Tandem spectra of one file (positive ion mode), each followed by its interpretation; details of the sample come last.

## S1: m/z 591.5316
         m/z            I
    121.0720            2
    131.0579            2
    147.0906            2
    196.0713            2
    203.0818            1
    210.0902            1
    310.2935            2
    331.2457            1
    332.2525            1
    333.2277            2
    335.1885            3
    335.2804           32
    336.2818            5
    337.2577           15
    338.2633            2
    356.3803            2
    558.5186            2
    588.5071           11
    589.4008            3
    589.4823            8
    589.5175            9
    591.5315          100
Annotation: Candidate ion formulas, none certain: C33H71N2O6+ 0.11. It comes off at 11.3 min.

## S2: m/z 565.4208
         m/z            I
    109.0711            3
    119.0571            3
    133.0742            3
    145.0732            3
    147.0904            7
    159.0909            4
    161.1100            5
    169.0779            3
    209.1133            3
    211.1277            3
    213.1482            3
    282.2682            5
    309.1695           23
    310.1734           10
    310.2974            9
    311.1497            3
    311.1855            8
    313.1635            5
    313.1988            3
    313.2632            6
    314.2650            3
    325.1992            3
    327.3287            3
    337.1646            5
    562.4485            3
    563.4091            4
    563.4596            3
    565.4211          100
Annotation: No annotation. It comes off at 9.9 min.

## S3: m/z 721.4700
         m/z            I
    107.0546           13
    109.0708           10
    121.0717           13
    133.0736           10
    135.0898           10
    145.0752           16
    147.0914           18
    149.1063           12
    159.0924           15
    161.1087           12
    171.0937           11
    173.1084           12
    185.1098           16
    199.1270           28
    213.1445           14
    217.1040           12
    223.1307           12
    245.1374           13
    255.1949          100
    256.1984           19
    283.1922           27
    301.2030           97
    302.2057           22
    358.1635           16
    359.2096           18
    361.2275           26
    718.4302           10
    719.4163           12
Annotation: Unknown. It comes off at 6.0 min.

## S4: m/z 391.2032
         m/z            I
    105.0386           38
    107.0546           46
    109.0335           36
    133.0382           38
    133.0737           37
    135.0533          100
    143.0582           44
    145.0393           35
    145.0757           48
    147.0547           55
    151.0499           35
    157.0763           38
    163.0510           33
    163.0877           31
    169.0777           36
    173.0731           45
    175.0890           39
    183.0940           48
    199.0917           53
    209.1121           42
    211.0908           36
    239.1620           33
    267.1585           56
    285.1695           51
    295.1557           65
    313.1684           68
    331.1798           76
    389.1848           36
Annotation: Small ions: 157.0763 C10H9N2+, 145.0757 C9H9N2+. It comes off at 4.9 min.

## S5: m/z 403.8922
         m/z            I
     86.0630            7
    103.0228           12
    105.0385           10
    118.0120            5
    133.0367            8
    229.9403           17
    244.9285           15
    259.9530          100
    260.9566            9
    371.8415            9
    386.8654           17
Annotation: Reads as inorganic or metal-containing ion. Confidence 0.80. It comes off at 0.8 min.

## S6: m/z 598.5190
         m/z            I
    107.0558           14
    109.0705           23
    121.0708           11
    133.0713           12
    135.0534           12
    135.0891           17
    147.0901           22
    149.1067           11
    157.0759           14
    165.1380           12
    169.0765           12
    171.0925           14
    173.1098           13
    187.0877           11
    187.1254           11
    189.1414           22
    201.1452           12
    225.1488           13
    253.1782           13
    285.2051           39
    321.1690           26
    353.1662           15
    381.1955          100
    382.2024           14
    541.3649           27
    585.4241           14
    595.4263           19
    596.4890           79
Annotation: Small ions: 169.0765 C11H9N2+, 157.0759 C10H9N2+, 149.1067 C9H13N2+. It comes off at 8.1 min.

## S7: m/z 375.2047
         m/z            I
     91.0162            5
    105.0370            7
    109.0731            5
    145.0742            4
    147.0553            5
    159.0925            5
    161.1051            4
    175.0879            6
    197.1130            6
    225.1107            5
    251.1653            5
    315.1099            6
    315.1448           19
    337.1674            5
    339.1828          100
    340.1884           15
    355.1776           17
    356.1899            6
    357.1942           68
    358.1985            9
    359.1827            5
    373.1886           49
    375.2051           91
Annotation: Candidate ion formulas, none certain: C17H32N2O5P+ 0.14. Mass differences fit H2O to 357.1942, 2 H2O to 339.1828. It comes off at 1.0 min.

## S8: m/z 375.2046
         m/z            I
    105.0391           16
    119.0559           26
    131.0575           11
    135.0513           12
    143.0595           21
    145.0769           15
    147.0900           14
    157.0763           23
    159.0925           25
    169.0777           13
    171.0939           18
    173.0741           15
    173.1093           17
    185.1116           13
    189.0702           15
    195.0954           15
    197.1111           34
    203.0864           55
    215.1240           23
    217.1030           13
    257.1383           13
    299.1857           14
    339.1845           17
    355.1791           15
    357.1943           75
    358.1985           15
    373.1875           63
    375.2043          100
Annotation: Candidate ion formulas, none certain: C17H32N2O5P+ 0.09. Mass differences fit H2O to 357.1943. Small ions: 157.0763 C10H9N2+. It comes off at 2.3 min.

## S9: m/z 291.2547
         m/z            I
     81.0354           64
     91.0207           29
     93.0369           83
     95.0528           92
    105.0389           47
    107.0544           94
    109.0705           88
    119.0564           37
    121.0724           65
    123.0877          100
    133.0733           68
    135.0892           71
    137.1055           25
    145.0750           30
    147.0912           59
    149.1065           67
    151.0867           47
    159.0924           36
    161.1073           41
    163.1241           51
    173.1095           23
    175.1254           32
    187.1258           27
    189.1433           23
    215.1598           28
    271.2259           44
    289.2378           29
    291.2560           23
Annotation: Small ions: 161.1073 C10H13N2+. It comes off at 7.5 min.

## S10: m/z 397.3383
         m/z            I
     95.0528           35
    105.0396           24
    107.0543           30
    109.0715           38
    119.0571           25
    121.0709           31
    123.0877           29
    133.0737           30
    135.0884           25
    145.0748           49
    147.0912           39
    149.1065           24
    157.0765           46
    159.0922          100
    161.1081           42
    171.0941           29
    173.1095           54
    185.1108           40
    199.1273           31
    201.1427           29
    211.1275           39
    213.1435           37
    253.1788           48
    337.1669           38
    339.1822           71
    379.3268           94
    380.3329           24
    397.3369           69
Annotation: Mass differences fit H2O to 379.3268. Small ions: 157.0765 C10H9N2+. It comes off at 4.9 min.

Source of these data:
Source: Sarcophyton glaucum
Mass spectrometer: maXis
Preparation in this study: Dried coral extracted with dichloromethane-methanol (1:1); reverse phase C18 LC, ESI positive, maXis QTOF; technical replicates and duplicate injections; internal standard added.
Sample: method: C18 reverse phase, ESI positive, maXis; extract: dichloromethane-methanol (1:1); latitude and longitude as deposited: 7.27 N, 134.53 E; material: soft coral crude extract; strain: S. glaucum clade F; setting: Short Drop-Off
Dataset: Sarcophyton coral samples from Palau
